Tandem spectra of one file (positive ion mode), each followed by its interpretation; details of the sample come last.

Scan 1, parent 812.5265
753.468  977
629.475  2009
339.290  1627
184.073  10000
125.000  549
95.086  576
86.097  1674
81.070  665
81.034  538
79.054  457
By mass alone: 95.086 C7H11+, 86.097 C5H12N+, 81.070 C6H9+. It comes off at 8.2 min.

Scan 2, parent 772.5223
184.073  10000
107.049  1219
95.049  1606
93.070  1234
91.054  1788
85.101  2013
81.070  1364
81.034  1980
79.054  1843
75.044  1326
By mass alone: 93.070 C7H9+, 91.054 C7H7+, 85.101 C6H13+, 81.070 C6H9+, 79.054 C6H7+, 75.044 C3H7O2+. Commonly read as 91.054 (benzyl or tropylium), though other structures fit. It comes off at 8.2 min.

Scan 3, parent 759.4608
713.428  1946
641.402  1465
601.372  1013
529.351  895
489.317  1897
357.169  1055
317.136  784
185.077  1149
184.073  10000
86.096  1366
By mass alone: 86.096 C5H12N+. It comes off at 8.2 min.

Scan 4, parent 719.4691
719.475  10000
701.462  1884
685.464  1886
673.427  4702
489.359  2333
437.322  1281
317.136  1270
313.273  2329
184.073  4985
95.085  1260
Mass differences fit C2H6O to 673.427. By mass alone: 95.085 C7H11+. It comes off at 8.2 min.

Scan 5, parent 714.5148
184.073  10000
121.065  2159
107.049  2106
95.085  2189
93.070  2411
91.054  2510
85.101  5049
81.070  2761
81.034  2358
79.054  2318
By mass alone: 95.085 C7H11+, 93.070 C7H9+, 91.054 C7H7+, 85.101 C6H13+, 81.070 C6H9+, 79.054 C6H7+. Commonly read as 91.054 (benzyl or tropylium), though other structures fit. It comes off at 8.2 min.

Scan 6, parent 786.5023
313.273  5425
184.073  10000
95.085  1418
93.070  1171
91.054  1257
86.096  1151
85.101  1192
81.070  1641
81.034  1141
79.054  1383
By mass alone: 95.085 C7H11+, 93.070 C7H9+, 91.054 C7H7+, 86.096 C5H12N+, 85.101 C6H13+, 81.070 C6H9+, 79.054 C6H7+. It comes off at 8.2 min.

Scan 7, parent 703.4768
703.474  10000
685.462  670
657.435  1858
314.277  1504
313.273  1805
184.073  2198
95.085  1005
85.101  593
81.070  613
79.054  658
Mass differences fit C2H6O to 657.435. By mass alone: 95.085 C7H11+, 85.101 C6H13+, 81.070 C6H9+, 79.054 C6H7+. It comes off at 8.2 min.

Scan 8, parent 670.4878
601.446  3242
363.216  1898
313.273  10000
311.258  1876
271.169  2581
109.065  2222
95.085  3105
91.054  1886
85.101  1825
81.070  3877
By mass alone: 95.085 C7H11+, 91.054 C7H7+, 85.101 C6H13+, 81.070 C6H9+. Commonly read as 91.054 (benzyl or tropylium), though other structures fit. Candidate ion formulas, none certain: C37H68NO9+ (100% of fragment height). It comes off at 8.2 min.

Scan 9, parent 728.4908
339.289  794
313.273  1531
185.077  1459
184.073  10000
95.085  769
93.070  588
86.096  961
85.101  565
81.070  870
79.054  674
By mass alone: 95.085 C7H11+, 93.070 C7H9+, 86.096 C5H12N+, 85.101 C6H13+, 81.070 C6H9+, 79.054 C6H7+. It comes off at 8.2 min.

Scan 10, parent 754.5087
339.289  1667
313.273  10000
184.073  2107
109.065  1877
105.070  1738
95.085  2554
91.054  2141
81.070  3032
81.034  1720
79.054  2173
By mass alone: 105.070 C8H9+, 95.085 C7H11+, 91.054 C7H7+, 81.070 C6H9+, 79.054 C6H7+. Commonly read as 91.054 (benzyl or tropylium), though other structures fit. Candidate ion formulas, none certain: C41H72NO11+ (100% of fragment height). It comes off at 8.3 min.

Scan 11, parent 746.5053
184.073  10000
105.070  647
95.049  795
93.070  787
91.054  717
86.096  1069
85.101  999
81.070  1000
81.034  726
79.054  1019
By mass alone: 105.070 C8H9+, 93.070 C7H9+, 91.054 C7H7+, 86.096 C5H12N+, 85.101 C6H13+, 81.070 C6H9+, 79.054 C6H7+. It comes off at 8.3 min.

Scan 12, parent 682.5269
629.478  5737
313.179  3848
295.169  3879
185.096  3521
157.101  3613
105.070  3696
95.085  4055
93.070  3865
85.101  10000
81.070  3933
By mass alone: 157.101 C12H13+, 105.070 C8H9+, 95.085 C7H11+, 93.070 C7H9+, 85.101 C6H13+, 81.070 C6H9+. Candidate ion formulas, none certain: C39H72NO8+ (100% of fragment height). It comes off at 8.3 min.

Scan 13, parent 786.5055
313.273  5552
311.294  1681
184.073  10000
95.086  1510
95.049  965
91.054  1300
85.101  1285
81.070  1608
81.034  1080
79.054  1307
Ion formula probably C45H73NO8P+. Estimated probability 0.50. It comes off at 8.3 min.
Peaks:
  m/z 313.273 C19H37O3+
  m/z 311.294 C20H39O2+
  m/z 95.086 C7H11+
  m/z 95.049 C6H7O+
  m/z 91.054 C7H7+
  m/z 85.101 C6H13+
  m/z 81.070 C6H9+
  m/z 81.034 C5H5O+
  m/z 79.054 C6H7+

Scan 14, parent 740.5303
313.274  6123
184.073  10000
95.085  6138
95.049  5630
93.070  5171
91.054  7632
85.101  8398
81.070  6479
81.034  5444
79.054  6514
By mass alone: 95.085 C7H11+, 93.070 C7H9+, 91.054 C7H7+, 85.101 C6H13+, 81.070 C6H9+, 79.054 C6H7+. Commonly read as 91.054 (benzyl or tropylium), though other structures fit. It comes off at 8.3 min.

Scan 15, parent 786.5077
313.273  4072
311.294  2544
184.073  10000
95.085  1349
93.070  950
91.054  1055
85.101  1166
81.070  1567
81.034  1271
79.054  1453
Ion formula probably C45H73NO8P+. Estimated probability 0.50. It comes off at 8.3 min.
Peaks:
  m/z 313.273 C19H37O3+
  m/z 311.294 C20H39O2+
  m/z 95.085 C7H11+
  m/z 93.070 C7H9+
  m/z 91.054 C7H7+
  m/z 85.101 C6H13+
  m/z 81.070 C6H9+
  m/z 81.034 C5H5O+
  m/z 79.054 C6H7+

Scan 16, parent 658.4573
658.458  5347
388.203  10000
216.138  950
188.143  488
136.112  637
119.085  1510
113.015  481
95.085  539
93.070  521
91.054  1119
By mass alone: 136.112 C9H14N+, 119.085 C9H11+, 95.085 C7H11+, 93.070 C7H9+, 91.054 C7H7+. It comes off at 8.3 min.

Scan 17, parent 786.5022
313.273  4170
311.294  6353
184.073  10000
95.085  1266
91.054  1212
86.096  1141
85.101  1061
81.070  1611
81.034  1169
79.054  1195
Ion formula probably C45H73NO8P+. Estimated probability 0.50. It comes off at 8.3 min.
Peaks:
  m/z 313.273 C19H37O3+
  m/z 311.294 C20H39O2+
  m/z 95.085 C7H11+
  m/z 91.054 C7H7+
  m/z 86.096 C5H12N+
  m/z 85.101 C6H13+
  m/z 81.070 C6H9+
  m/z 81.034 C5H5O+
  m/z 79.054 C6H7+

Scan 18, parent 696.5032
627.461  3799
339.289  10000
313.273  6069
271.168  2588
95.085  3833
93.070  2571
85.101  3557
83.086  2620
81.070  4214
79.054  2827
By mass alone: 95.085 C7H11+, 93.070 C7H9+, 85.101 C6H13+, 83.086 C6H11+, 81.070 C6H9+, 79.054 C6H7+. Candidate ion formulas, none certain: C39H70NO9+ (100% of fragment height). It comes off at 8.3 min.

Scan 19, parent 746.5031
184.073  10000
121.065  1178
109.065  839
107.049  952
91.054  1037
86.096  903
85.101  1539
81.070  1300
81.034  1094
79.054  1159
By mass alone: 91.054 C7H7+, 86.096 C5H12N+, 85.101 C6H13+, 81.070 C6H9+, 81.034 C5H5O+, 79.054 C6H7+. It comes off at 8.3 min.

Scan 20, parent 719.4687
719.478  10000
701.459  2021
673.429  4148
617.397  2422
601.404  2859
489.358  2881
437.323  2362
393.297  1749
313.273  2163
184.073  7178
Mass differences fit H2O to 701.459, C2H6O to 673.429. It comes off at 8.3 min.

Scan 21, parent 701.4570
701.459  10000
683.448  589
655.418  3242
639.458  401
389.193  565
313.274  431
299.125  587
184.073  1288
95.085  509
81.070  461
Mass differences fit H2O to 683.448, C2H6O to 655.418. Candidate ion formulas, none certain: C39H66NaO9+ (100% of fragment height). Top candidate: [M+Na]+ of C39H66O9. If C39H66NaO9+: main product ions: 683.448 C39H64NaO8+, 655.418 C37H60NaO8+, 639.458 C38H64NaO6+, 313.274 C19H37O3+, 299.125 C16H20NaO4+, 95.085 C7H11+, 81.070 C6H9+. It comes off at 8.3 min.

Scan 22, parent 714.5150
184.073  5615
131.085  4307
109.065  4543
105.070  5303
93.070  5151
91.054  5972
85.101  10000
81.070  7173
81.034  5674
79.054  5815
By mass alone: 131.085 C10H11+, 105.070 C8H9+, 93.070 C7H9+, 91.054 C7H7+, 85.101 C6H13+, 81.070 C6H9+, 81.034 C5H5O+, 79.054 C6H7+. Commonly read as 91.054 (benzyl or tropylium), though other structures fit. Candidate ion formulas, none certain: C39H72NO10+ (100% of fragment height). It comes off at 8.3 min.

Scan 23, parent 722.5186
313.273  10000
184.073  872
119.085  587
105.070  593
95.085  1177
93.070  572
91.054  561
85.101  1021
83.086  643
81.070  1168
By mass alone: 119.085 C9H11+, 105.070 C8H9+, 95.085 C7H11+, 93.070 C7H9+, 91.054 C7H7+, 85.101 C6H13+, 83.086 C6H11+, 81.070 C6H9+. Candidate ion formulas, none certain: C41H72NO9+ (96% of fragment height). It comes off at 8.3 min.

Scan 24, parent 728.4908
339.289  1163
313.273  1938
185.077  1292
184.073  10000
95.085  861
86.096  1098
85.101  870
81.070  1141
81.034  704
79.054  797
By mass alone: 95.085 C7H11+, 86.096 C5H12N+, 85.101 C6H13+, 81.070 C6H9+, 79.054 C6H7+. It comes off at 8.3 min.

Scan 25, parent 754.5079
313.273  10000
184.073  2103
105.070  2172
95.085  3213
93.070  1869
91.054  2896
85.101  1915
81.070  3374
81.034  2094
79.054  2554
By mass alone: 105.070 C8H9+, 95.085 C7H11+, 93.070 C7H9+, 91.054 C7H7+, 85.101 C6H13+, 81.070 C6H9+, 79.054 C6H7+. Commonly read as 91.054 (benzyl or tropylium), though other structures fit. Candidate ion formulas, none certain: C41H72NO11+ (100% of fragment height). It comes off at 8.4 min.

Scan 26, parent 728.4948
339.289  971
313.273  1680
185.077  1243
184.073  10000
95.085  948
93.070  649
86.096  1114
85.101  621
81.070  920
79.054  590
By mass alone: 95.085 C7H11+, 93.070 C7H9+, 86.096 C5H12N+, 85.101 C6H13+, 81.070 C6H9+, 79.054 C6H7+. It comes off at 8.4 min.

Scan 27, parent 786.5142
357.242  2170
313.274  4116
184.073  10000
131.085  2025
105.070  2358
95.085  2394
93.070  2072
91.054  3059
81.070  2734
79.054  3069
By mass alone: 131.085 C10H11+, 105.070 C8H9+, 95.085 C7H11+, 93.070 C7H9+, 91.054 C7H7+, 81.070 C6H9+, 79.054 C6H7+. Commonly read as 91.054 (benzyl or tropylium), though other structures fit. It comes off at 8.4 min.

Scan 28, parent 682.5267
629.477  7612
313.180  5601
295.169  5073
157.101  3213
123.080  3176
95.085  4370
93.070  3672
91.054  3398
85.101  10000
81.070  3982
By mass alone: 157.101 C12H13+, 95.085 C7H11+, 93.070 C7H9+, 91.054 C7H7+, 85.101 C6H13+, 81.070 C6H9+. Commonly read as 91.054 (benzyl or tropylium), though other structures fit. Candidate ion formulas, none certain: C39H72NO8+ (100% of fragment height). It comes off at 8.4 min.

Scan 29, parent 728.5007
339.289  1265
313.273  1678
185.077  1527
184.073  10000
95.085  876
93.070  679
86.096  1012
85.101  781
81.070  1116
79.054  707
By mass alone: 95.085 C7H11+, 93.070 C7H9+, 86.096 C5H12N+, 85.101 C6H13+, 81.070 C6H9+, 79.054 C6H7+. It comes off at 8.4 min.

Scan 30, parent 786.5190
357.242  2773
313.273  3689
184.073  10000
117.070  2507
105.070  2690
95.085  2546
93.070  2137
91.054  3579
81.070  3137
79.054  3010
By mass alone: 117.070 C9H9+, 105.070 C8H9+, 95.085 C7H11+, 93.070 C7H9+, 91.054 C7H7+, 81.070 C6H9+, 79.054 C6H7+. Commonly read as 91.054 (benzyl or tropylium), though other structures fit. It comes off at 8.4 min.

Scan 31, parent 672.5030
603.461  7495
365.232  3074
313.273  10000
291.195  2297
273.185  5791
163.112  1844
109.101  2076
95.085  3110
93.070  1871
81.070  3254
C37H70NO9+; most likely C37H66O9 as [M+NH4]+. No structure assigned. Estimated probability 0.71. It comes off at 8.4 min.
Peaks:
  m/z 365.232 C21H33O5+
  m/z 313.273 C19H37O3+
  m/z 291.195 C18H27O3+
  m/z 273.185 C18H25O2+
  m/z 163.112 C11H15O+
  m/z 109.101 C8H13+
  m/z 95.085 C7H11+
  m/z 93.070 C7H9+
  m/z 81.070 C6H9+

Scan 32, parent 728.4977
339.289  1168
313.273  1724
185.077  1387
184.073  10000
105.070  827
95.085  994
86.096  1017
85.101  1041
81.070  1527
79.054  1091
By mass alone: 105.070 C8H9+, 95.085 C7H11+, 86.096 C5H12N+, 85.101 C6H13+, 81.070 C6H9+, 79.054 C6H7+. It comes off at 8.4 min.

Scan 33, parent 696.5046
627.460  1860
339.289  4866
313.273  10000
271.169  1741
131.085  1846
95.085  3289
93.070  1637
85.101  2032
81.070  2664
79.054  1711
By mass alone: 131.085 C10H11+, 95.085 C7H11+, 93.070 C7H9+, 85.101 C6H13+, 81.070 C6H9+, 79.054 C6H7+. Candidate ion formulas, none certain: C39H70NO9+ (100% of fragment height). It comes off at 8.4 min.

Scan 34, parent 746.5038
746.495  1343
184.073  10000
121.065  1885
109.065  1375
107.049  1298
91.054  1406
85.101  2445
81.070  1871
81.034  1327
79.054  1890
By mass alone: 91.054 C7H7+, 85.101 C6H13+, 81.070 C6H9+, 81.034 C5H5O+, 79.054 C6H7+. It comes off at 8.4 min.

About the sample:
Species: Tunicata
MS platform: 6545 Q-TOF LC/MS
Preparation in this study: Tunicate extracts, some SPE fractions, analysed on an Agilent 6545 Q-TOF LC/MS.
Material: tunicate
Method: Agilent 6545 Q-TOF LC/MS
Project: South African Tunicate 2018 collection in Algoa Bay
MassIVE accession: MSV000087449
